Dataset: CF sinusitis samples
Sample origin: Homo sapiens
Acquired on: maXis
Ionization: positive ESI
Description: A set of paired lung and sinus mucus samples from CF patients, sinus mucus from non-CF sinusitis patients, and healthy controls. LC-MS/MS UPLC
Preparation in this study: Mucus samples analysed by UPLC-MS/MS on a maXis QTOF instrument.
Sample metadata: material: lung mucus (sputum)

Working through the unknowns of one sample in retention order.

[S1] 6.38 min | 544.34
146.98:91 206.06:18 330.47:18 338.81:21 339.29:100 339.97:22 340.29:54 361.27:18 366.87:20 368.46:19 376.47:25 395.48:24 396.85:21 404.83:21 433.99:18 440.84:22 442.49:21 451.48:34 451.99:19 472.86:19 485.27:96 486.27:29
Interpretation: Composition C26H52NNaO7P+; not identified further. This scan alone may not settle the call.

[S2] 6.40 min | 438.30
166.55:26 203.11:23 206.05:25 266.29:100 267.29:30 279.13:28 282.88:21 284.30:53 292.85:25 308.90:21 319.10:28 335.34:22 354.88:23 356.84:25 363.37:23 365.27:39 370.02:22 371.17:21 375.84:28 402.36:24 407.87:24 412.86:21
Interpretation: Composition C21H45NO6P+; not identified further. This scan alone may not settle the call.

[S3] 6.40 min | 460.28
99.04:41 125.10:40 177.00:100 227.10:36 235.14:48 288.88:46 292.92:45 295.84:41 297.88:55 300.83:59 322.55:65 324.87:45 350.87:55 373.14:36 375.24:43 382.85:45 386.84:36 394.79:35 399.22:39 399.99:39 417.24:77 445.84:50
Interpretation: Ion formula probably C21H44NNaO6P+. This scan alone may not settle the call.

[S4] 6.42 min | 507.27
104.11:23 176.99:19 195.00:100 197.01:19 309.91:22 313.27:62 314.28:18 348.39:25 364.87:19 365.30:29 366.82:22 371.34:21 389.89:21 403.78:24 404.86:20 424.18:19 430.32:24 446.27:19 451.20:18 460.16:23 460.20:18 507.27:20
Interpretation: Composition C22H45NaO9P+; not identified further. This scan alone may not settle the call.

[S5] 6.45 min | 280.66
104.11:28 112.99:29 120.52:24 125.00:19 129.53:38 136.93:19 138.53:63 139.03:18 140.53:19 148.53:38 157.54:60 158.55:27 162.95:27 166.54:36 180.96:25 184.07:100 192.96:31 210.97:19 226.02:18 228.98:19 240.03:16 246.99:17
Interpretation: Likely inorganic or metal-containing ion. This scan alone may not settle the call.

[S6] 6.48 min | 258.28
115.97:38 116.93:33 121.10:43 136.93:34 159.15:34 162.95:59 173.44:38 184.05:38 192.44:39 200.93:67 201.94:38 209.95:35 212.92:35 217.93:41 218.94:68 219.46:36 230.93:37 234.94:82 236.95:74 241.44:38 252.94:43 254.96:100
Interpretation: Ion formula probably C16H36NO+. This scan alone may not settle the call.

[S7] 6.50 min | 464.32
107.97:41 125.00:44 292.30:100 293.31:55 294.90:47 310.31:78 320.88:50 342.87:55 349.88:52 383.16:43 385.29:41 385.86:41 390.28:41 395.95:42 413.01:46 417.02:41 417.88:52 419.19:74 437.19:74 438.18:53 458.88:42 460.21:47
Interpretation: Ion formula probably C23H47NO6P+. This scan alone may not settle the call.

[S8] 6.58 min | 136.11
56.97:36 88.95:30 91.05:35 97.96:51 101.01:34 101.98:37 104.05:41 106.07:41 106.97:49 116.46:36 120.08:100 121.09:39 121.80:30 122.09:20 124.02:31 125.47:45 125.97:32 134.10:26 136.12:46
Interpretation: Composition C9H14N+; not identified further. This scan alone may not settle the call.

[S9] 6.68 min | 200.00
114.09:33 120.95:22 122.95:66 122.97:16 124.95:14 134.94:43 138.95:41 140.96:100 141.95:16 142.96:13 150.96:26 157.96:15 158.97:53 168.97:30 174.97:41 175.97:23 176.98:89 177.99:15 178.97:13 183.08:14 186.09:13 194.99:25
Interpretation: Ion formula probably C4H11NO2PS2+. This scan alone may not settle the call.

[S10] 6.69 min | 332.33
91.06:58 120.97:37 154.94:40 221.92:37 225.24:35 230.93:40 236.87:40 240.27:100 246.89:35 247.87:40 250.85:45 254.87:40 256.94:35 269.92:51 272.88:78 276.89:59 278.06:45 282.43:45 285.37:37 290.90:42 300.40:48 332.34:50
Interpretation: Composition C23H42N+; not identified further. This scan alone may not settle the call.

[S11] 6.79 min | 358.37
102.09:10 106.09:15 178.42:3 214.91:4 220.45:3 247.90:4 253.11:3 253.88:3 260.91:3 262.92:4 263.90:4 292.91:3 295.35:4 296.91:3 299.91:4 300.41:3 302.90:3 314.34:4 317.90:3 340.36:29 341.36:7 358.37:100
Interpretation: Ion formula probably C22H48NO2+. This scan alone may not settle the call.

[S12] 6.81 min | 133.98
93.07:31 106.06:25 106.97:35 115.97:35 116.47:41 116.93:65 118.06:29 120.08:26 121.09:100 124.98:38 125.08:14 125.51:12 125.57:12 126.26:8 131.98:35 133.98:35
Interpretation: Likely inorganic or metal-containing ion. This scan alone may not settle the call.

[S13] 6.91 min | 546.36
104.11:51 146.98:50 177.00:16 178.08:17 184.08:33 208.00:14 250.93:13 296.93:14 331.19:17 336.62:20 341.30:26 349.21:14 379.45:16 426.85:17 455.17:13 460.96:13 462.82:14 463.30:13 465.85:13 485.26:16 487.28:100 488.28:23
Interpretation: Composition C26H54NNaO7P+; not identified further. This scan alone may not settle the call.

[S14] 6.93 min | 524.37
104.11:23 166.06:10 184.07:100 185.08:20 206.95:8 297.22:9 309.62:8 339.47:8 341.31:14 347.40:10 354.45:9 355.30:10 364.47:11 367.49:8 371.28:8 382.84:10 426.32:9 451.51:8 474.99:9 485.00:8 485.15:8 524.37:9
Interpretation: Ion formula probably C26H55NO7P+. This scan alone may not settle the call.

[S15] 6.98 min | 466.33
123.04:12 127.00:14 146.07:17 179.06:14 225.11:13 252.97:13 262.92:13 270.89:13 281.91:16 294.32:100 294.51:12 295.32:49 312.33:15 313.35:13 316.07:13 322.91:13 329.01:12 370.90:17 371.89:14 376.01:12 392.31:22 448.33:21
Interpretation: Composition C23H49NO6P+; not identified further. This scan alone may not settle the call.

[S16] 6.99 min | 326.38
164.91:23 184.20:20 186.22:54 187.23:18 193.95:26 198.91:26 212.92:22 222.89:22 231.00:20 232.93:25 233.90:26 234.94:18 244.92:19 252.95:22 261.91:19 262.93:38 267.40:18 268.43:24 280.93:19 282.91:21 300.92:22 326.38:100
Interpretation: Ion formula probably C22H48N+. This scan alone may not settle the call.

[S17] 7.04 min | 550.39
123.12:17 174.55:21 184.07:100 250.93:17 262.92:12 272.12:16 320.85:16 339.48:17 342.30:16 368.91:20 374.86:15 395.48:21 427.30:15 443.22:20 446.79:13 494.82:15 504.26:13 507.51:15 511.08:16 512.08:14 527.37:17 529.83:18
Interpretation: Composition C28H57NO7P+; not identified further. This scan alone may not settle the call.

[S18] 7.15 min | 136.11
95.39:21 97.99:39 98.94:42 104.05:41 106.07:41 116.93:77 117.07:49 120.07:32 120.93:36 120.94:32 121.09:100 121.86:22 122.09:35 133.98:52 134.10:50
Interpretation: Ion formula probably C9H14N+. This scan alone may not settle the call.

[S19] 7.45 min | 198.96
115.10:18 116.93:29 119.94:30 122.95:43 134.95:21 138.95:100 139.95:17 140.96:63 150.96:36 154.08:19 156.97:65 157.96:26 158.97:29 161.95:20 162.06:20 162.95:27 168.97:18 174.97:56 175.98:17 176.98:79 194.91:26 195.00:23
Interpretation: Likely inorganic or metal-containing ion. This scan alone may not settle the call.

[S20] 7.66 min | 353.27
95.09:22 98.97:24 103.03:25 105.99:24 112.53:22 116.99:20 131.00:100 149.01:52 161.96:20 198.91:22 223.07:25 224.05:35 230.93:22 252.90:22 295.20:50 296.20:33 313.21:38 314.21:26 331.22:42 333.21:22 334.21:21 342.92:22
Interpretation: Ion formula probably C19H38NaO4+. Another ion of the same compound would help confirm this.

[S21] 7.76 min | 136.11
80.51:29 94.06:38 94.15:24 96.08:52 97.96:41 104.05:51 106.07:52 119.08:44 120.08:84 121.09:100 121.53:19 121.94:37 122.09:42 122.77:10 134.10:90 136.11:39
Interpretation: Composition C9H14N+; not identified further. This scan alone may not settle the call.

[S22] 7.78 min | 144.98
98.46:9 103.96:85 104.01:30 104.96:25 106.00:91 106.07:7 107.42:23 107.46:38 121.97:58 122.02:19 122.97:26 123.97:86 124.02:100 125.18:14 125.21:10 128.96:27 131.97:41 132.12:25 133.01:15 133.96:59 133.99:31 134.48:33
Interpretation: Ion formula probably C2H7ClO3P+. This scan alone may not settle the call.
